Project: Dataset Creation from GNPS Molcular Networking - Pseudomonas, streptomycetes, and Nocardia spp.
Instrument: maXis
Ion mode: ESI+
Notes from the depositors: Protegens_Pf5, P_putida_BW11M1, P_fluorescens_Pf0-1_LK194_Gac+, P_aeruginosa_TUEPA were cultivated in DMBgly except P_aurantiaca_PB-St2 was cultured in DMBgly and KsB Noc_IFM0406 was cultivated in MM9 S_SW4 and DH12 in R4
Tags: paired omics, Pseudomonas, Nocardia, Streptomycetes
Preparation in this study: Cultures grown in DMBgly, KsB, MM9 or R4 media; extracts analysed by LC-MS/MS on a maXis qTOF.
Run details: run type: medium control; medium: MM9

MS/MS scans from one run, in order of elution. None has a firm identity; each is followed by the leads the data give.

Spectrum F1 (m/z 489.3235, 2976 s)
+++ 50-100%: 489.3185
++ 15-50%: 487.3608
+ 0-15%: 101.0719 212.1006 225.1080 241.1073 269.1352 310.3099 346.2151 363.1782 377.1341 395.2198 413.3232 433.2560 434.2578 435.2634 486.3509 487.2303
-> Tentative composition C27H46NaO6+.

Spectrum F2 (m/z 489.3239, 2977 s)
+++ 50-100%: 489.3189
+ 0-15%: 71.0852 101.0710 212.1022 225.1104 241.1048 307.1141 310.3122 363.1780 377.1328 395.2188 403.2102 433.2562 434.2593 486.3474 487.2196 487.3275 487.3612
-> Tentative composition C27H46NaO6+.

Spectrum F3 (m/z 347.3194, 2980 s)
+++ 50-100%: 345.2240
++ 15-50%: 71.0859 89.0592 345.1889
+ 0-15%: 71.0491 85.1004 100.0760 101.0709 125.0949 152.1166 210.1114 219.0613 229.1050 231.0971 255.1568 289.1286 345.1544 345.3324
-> By mass alone: 101.0709 C4H9N2O+, 89.0592 C4H9O2+, 71.0859 C5H11+. Possible markers: 89.0592 (polyethylene glycol unit).

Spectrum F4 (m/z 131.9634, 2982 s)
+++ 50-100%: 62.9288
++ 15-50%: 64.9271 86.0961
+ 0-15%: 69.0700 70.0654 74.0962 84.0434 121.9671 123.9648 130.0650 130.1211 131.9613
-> Reads as inorganic or metal-containing ion. (p = 0.80)

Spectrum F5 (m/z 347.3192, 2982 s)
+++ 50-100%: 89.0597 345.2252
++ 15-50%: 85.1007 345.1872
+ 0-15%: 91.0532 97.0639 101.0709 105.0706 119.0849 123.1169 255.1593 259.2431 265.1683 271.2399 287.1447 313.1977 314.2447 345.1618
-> Tentative composition C20H43O4+. The call may need more than this one scan.

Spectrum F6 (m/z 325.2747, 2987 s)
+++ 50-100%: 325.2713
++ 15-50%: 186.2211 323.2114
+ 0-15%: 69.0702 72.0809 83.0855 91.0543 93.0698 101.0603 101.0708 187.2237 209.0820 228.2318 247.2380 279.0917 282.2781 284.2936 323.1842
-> By mass alone: 101.0708 C4H9N2O+, 101.0603 C5H9O2+, 93.0698 C7H9+, 91.0543 C7H7+, 83.0855 C6H11+, 72.0809 C4H10N+, 69.0702 C5H9+. Possible markers: 91.0543 (benzyl or tropylium).

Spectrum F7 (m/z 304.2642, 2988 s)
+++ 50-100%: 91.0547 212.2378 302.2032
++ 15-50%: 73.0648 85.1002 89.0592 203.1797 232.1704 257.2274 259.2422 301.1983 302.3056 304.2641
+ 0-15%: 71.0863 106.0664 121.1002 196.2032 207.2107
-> The ion is C18H35NNaO+. This ion alone may not settle the call.

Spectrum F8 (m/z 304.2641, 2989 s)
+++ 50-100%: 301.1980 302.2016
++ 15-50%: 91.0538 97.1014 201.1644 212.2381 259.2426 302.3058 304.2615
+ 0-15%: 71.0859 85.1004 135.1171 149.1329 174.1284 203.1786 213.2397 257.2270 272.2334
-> The ion is C18H35NNaO+. This ion alone may not settle the call.

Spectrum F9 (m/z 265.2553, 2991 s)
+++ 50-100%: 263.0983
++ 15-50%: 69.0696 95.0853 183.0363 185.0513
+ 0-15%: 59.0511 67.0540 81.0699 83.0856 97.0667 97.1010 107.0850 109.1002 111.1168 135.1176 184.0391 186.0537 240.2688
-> The ion is C18H33O+. Some main peaks are unassigned, so the spectrum may be mixed.

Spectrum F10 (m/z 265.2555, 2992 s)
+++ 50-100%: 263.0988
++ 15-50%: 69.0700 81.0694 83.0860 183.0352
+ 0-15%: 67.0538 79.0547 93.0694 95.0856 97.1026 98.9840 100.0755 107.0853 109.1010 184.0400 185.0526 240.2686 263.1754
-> The ion is C18H33O+.

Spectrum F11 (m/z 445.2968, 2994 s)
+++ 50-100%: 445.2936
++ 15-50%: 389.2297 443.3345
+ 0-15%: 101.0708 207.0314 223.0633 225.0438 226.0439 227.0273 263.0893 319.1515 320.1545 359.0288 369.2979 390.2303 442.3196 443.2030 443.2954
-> Neutral losses: C4H8 to 389.2297. By mass alone: 101.0708 C4H9N2O+.

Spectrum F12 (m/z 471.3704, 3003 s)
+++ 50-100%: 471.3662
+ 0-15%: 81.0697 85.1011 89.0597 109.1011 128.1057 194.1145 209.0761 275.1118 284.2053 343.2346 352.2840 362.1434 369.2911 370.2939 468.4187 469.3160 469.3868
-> By mass alone: 109.1011 C8H13+, 89.0597 C4H9O2+, 85.1011 C6H13+, 81.0697 C6H9+. Possible markers: 89.0597 (polyethylene glycol unit).

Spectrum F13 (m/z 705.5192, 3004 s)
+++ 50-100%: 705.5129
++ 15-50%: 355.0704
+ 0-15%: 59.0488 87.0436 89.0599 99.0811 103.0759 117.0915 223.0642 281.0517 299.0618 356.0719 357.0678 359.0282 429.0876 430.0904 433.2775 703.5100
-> By mass alone: 117.0915 C6H13O2+, 103.0759 C5H11O2+, 99.0811 C6H11O+, 89.0599 C4H9O2+, 87.0436 C4H7O2+, 59.0488 C3H7O+. Possible markers: 89.0599 (polyethylene glycol unit).

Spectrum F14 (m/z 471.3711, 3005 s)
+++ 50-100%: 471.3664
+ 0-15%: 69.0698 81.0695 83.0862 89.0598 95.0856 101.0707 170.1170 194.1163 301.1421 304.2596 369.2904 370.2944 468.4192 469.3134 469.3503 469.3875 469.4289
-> By mass alone: 101.0707 C4H9N2O+, 95.0856 C7H11+, 89.0598 C4H9O2+, 83.0862 C6H11+, 81.0695 C6H9+, 69.0698 C5H9+. Possible markers: 89.0598 (polyethylene glycol unit).

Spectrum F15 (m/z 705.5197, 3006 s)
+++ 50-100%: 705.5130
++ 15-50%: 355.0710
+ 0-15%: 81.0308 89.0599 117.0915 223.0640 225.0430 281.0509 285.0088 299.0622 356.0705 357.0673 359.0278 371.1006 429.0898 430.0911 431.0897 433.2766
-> By mass alone: 117.0915 C6H13O2+, 89.0599 C4H9O2+.
